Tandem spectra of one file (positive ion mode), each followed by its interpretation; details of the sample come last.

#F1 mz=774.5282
184.072 <1000> "C5H15NO4P+"
599.504 <427> "C39H67O4+"
600.507 <197>
631.564 <85>
615.496 <81> "C39H67O5+"
185.075 <65>
339.290 <54>
601.506 <46>
533.419 <46> "C33H57O5+"
146.982 <43>
656.430 <41>
491.372 <40>
135.117 <35>
180.137 <34>
Interpretation: C41H77NO10P+; most likely C41H76NO10P as [M+H]+. No structure assigned. Likely class: Glycerophospholipids. RT = 9.5 min

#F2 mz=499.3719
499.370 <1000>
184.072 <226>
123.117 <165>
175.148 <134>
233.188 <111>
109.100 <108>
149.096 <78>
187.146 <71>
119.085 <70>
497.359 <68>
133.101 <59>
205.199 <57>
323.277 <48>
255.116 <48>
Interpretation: By mass alone: 149.096 C10H13O+, 133.101 C10H13+, 123.117 C9H15+, 119.085 C9H11+. RT = 9.0 min

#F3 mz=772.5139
184.072 <1000> "C5H15NO4P+"
613.480 <171>
614.487 <110> "C35H69NO5P+"
629.477 <103>
631.561 <98>
385.271 <95>
195.000 <73>
531.400 <71> "C33H55O5+"
630.468 <69>
491.370 <65> "C30H51O5+"
277.220 <58>
185.076 <56>
595.469 <55>
109.100 <53> "C8H13+"
Interpretation: Probably PS 35:3, C41H74NO10P, as [M+H]+. RT = 8.7 min

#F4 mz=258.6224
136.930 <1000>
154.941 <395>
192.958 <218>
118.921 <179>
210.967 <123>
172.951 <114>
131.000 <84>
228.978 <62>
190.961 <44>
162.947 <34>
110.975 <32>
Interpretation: Likely inorganic or metal-containing ion. RT = 6.8 min

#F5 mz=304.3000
91.054 <1000> "C7H7+"
212.237 <893> "C14H30N+ (loss of C7H8)"
304.299 <712> "precursor"
213.240 <168>
92.058 <95>
302.302 <66>
184.074 <47>
162.945 <44>
156.090 <44>
136.930 <40>
154.940 <34>
86.098 <32>
145.104 <32>
171.111 <32>
Interpretation: Likely Benzododecinium, CCCCCCCCCCCC[N+](C)(C)Cc1ccccc1 or a close isomer (C21H38N, [M]+). Likely class: Benzene and substituted derivatives. A better scan would help confirm this. RT = 7.1 min.
Chance of each structure for C21H38N [M]+: Benzododecinium, CCCCCCCCCCCC[N+](C)(C)Cc1ccccc1: 89%; none of these: 11%

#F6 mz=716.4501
184.073 <1000> "C5H15NO4P+"
453.357 <104> "C27H49O5+"
185.075 <101>
716.456 <74>
313.273 <34>
Interpretation: Probably PS 31:3, C37H66NO10P, as [M+H]+. RT = 7.6 min

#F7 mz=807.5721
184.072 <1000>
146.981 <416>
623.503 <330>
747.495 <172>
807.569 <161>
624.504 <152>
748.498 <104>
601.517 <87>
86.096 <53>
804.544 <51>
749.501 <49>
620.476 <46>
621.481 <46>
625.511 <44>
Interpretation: Probably PC 38:6, C46H80NO8P, as [M+H]+. What was isolated is the M+1 isotope of that ion. RT = 10.9 min

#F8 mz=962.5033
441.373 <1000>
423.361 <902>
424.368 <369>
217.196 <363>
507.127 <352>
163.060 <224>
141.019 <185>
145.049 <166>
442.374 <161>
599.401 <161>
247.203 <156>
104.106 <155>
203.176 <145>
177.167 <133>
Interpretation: By mass alone: 141.019 C6H5O4+, 104.106 C5H14NO+. Often a marker: 104.106 (choline); isomers are possible. RT = 5.9 min

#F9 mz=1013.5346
423.361 <1000> "C30H47O+"
511.378 <346> "C33H51O4+"
424.367 <325>
405.350 <292> "C30H45+"
493.372 <222> "C26H53O8+"
141.017 <183> "C6H5O4+"
147.065 <135> "C6H11O4+"
203.179 <130> "C15H23+"
581.383 <116>
481.366 <109> "C32H49O3+"
163.060 <98> "C6H11O5+"
512.385 <96>
159.027 <80> "C6H7O5+"
217.193 <76> "C16H25+"
Interpretation: C51H81O20+; most likely C51H80O20 as [M+H]+. No structure assigned. Likely class: Prenol lipids. RT = 6.0 min.
Chance of each structure for C51H80O20 [M+H]+: CC1OC(OC2C(OC3C(OC4CCC5(C)C(CCC6(C)C5CC=C5C7CC(C)(C)CC(OC=CC(=O)O)C7(C)CCC56C)C4(C)CO)OC(C(=O)O)C(O)C3O)OC(CO)C(O)C2O)C(O)C(O)C1O: 45%; none of these: 55%

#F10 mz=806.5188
184.072 <1000> "C5H15NO4P+"
146.981 <263>
749.509 <235>
625.518 <204>
750.512 <128>
603.533 <113> "C39H71O4+"
491.373 <96> "C30H51O5+"
626.513 <95>
647.490 <91>
613.479 <77>
665.491 <69> "C39H70O6P+"
614.481 <59>
86.096 <51> "C5H12N+"
547.397 <51> "C33H55O6+"
Interpretation: Tentative composition C41H77NO12P+. Likely class: Glycerophospholipids. RT = 7.9 min

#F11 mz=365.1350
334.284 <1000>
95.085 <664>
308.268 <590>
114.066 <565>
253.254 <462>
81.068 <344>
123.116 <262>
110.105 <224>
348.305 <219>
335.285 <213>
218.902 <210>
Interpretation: By mass alone: 123.116 C9H15+, 95.085 C7H11+. RT = 7.4 min

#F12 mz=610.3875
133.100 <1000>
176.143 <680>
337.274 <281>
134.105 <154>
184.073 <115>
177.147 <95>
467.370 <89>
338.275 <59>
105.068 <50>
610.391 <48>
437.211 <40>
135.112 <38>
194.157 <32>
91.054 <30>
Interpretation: Tentative composition C30H59NO9P+. What was isolated is the M+2 isotope of that ion. RT = 7.9 min

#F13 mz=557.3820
557.380 <1000> "precursor"
221.112 <196>
277.140 <110> "C14H22NaO4+"
225.112 <70> "C12H17O4+"
337.273 <61> "C21H37O3+"
281.137 <59> "C15H21O5+"
338.274 <36>
555.370 <30>
Interpretation: C32H54NaO6+; most likely C32H54O6 as [M+Na]+. No structure assigned. RT = 9.5 min

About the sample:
Source given for the study: food metagenome
MS platform: maXis
Preparation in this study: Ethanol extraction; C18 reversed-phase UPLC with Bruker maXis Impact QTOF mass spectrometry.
Method: C18 RP-UPLC, Bruker maXis Impact QTOF
Material: food
Extract: ethanol
Study: ONR - Human Diet - QTOF
Repository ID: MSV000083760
